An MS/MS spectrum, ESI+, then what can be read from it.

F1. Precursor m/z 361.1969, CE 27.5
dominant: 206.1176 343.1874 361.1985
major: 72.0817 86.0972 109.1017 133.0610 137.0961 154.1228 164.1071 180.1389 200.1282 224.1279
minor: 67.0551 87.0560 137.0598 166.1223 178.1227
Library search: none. Formula: undetermined. Precursor loses H2O to 343.1874. Small ions: 164.1071 C10H14NO+, 154.1228 C9H16NO+, 137.0961 C9H13O+, 109.1017 C8H13+, 87.0560 C3H7N2O+.

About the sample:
Species named by the depositors: Astragalus membranaceus
Acquired on: Q Exactive
Project: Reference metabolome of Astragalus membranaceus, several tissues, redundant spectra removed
